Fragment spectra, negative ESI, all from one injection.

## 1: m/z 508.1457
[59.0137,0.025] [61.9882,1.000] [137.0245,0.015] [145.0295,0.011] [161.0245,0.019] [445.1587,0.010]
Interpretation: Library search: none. Candidate ion formulas, none certain: C23H26NO12- (score 0.90, explains 94%). Energy setting: 27.5.

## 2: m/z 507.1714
[59.0137,0.027] [65.0395,0.010] [71.0139,0.013] [85.0294,0.078](C4H5O2-) [87.0088,0.026] [93.0345,0.030] [101.0609,0.011] [111.0450,0.010] [127.0400,0.019] [139.0400,0.012] [183.0661,0.013] [191.0560,1.000](C7H11O6-) [192.0596,0.025] [389.1081,0.010]
Interpretation: Tentative composition C21H31O14-. Energy setting: 27.5.

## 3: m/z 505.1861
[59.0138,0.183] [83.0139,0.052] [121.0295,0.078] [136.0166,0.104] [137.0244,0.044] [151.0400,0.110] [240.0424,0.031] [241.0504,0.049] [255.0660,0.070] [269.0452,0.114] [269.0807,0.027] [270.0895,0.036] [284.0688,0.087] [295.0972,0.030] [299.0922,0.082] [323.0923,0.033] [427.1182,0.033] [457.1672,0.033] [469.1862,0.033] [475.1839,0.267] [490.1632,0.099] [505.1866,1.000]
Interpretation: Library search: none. Formula: undetermined. Fragments with one fitting formula: 151.0400 C8H7O3-, 137.0244 C7H5O3-, 83.0139 C4H3O2-, 59.0138 C2H3O2-. Energy setting: 27.5.

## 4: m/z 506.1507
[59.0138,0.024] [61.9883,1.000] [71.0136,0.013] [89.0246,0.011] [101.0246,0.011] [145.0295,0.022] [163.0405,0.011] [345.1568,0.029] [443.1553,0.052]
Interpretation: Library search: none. Candidate ion formulas, none certain: C24H28NO9S- (score 0.21, explains 100%). Energy setting: 27.5.

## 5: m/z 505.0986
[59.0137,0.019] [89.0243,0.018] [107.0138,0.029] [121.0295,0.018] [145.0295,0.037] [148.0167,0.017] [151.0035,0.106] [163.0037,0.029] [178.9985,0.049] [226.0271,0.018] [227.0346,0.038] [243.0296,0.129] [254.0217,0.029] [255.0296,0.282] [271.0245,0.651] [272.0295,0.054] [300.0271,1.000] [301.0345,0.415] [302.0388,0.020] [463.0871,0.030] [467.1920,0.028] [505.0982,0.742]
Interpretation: [M-H]- of C23H22O13; a weak lead is Quercetin-3-O-glucosyl-6''-acetate, CC(=O)OCC1OC(Oc2c(-c3ccc(O)c(O)c3)oc3cc(O)cc(O)c3c2=O)C(O)C(O)C1O or something close to it. Energy setting: 27.5.

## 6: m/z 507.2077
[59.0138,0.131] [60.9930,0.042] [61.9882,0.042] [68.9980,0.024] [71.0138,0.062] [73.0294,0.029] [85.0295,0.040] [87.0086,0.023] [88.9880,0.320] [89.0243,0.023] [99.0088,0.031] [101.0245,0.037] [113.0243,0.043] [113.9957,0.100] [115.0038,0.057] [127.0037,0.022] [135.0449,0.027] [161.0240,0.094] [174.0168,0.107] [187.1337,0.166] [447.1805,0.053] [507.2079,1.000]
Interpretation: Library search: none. Formula: undetermined. Fragments with one fitting formula: 127.0037 C5H3O4-, 115.0038 C4H3O4-, 113.0243 C5H5O3-, 101.0245 C4H5O3-, 99.0088 C4H3O3-, 89.0243 C3H5O3-, 87.0086 C3H3O3-, 85.0295 C4H5O2-, 73.0294 C3H5O2-, 71.0138 C3H3O2-, 59.0138 C2H3O2-. Energy setting: 27.5.

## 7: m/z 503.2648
[59.0138,1.000](C2H3O2-) [71.0138,0.520](C3H3O2-) [72.9931,0.035] [73.0294,0.390](C3H5O2-) [83.0138,0.117](C4H3O2-) [85.0295,0.110](C4H5O2-) [87.0088,0.035] [89.0244,0.277](C3H5O3-) [101.0244,0.470](C4H5O3-) [113.0244,0.216](C5H5O3-) [119.0350,0.153](C4H7O4-) [143.0347,0.041](C6H7O4-) [149.0453,0.035] [161.0455,0.064](C6H9O5-) [179.0559,0.053](C6H11O6-) [281.1909,0.370](C20H25O-) [299.2013,0.284] [443.2435,0.693](C26H35O6- (loss of C2H4O2)) [444.2460,0.055] [461.2544,0.349](C26H37O7- (loss of C2H2O)) [462.2576,0.033] [503.2646,0.135](C28H39O8- precursor)
Interpretation: Tentative composition C28H39O8-. Energy setting: 27.5.

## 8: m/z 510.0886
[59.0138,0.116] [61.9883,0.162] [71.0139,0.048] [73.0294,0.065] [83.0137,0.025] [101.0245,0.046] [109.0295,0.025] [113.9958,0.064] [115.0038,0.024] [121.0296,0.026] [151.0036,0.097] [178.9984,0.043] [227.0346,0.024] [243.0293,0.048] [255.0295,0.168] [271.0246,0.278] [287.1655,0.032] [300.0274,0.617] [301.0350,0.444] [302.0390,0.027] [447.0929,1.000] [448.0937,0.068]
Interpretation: Tentative composition C21H20NO14-. Energy setting: 27.5.

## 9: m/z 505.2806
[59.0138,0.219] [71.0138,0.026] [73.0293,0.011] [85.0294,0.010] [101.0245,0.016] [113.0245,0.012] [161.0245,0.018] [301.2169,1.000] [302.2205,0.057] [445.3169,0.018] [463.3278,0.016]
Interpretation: C28H41O8-; most likely C28H42O8 as [M-H]-. No structure assigned. Energy setting: 27.5.

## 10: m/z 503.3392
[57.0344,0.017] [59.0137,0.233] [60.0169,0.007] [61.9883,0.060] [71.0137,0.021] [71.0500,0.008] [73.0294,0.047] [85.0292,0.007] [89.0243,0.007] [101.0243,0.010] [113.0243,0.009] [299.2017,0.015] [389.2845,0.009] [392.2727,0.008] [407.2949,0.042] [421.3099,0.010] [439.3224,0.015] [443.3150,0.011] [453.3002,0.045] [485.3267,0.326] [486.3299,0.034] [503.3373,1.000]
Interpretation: Ion formula C30H47O6-; adduct and structure open. Energy setting: 27.5.

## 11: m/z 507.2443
[55.0186,0.031] [59.0138,0.316](C2H3O2-) [61.9883,0.102] [71.0138,0.423](C3H3O2-) [73.0294,0.144](C3H5O2-) [83.0136,0.044](C4H3O2-) [85.0294,0.158](C4H5O2-) [89.0244,0.118](C3H5O3-) [95.0136,0.023] [99.0088,0.076](C4H3O3-) [101.0244,0.251](C4H5O3-) [113.0245,0.146](C5H5O3-) [133.0295,0.069](C8H5O2-) [135.0453,0.189](C8H7O2-) [161.0248,0.058](C9H5O3-) [161.0453,0.125](C6H9O5-) [177.0191,0.619](C9H5O4-) [178.0229,0.024] [179.0353,0.053](C9H7O4-) [315.1815,0.142](C16H27O6-) [447.2229,1.000] [448.2272,0.073]
Interpretation: Ion formula C23H39O12-; adduct and structure open. Energy setting: 27.5.

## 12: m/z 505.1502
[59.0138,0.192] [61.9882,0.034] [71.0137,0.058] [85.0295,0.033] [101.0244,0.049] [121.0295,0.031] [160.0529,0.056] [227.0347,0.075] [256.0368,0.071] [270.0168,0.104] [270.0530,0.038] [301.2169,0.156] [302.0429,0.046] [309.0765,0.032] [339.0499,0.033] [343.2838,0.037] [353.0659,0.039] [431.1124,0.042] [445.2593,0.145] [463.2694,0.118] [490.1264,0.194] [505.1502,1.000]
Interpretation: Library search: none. Formula: undetermined. Fragments with one fitting formula: 101.0244 C4H5O3-, 85.0295 C4H5O2-, 71.0137 C3H3O2-, 59.0138 C2H3O2-. Energy setting: 27.5.

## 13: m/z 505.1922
[59.0137,0.037](C2H3O2-) [61.9882,0.032] [68.9981,0.030](C3HO2-) [71.0138,0.042](C3H3O2-) [85.0294,0.042](C4H5O2-) [87.0088,0.020](C3H3O3-) [89.0244,0.023](C3H5O3-) [99.0088,0.041](C4H3O3-) [101.0244,0.024](C4H5O3-) [113.0245,0.035](C5H5O3-) [113.9958,0.113](C4H2O4-•) [115.0038,0.054](C4H3O4-) [127.0036,0.022](C5H3O4-) [157.0139,0.022](C6H5O5-) [174.0168,0.126](C6H6O6-•) [185.1181,0.110](C10H17O3-) [255.0296,0.046] [271.0246,0.094] [300.0271,0.174] [301.0345,0.077] [445.1716,0.067](C20H29O11- (loss of C2H4O2)) [505.1921,1.000](C22H33O13- precursor)
Interpretation: Tentative composition C22H33O13-. Energy setting: 27.5.

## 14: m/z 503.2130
[59.0138,0.580](C2H3O2-) [61.9883,0.075] [65.0396,0.139](C5H5-) [69.0345,0.068](C4H5O-) [71.0138,0.155](C3H3O2-) [85.0293,0.068](C4H5O2-) [87.0451,0.068](C4H7O2-) [101.0243,0.106](C4H5O3-) [121.0659,0.106](C8H9O-) [131.0351,0.160](C5H7O4-) [139.0400,0.224](C7H7O3-) [161.0969,0.084](C11H13O-) [162.0684,0.117](C10H10O2-•) [165.0555,0.113](C9H9O3-) [177.0919,0.287](C11H13O2-) [183.0662,0.117](C9H11O4-) [205.0867,0.135](C12H13O3-) [230.0945,0.198](C14H14O3-•) [245.1178,0.162] [263.1285,1.000](C15H19O4-) [345.1190,0.151](C15H21O9-) [389.1088,0.230](C16H21O11-)
Interpretation: Tentative composition C23H35O12-. Energy setting: 27.5.

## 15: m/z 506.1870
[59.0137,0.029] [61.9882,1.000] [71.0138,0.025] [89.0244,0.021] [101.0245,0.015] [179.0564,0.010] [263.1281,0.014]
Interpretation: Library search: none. Candidate ion formulas, none certain: C21H32NO13- (score 0.50, explains 93%). Energy setting: 27.5.

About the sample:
Species named by the depositors: Forsythia viridissima
Mass spectrometer: Q Exactive
Project: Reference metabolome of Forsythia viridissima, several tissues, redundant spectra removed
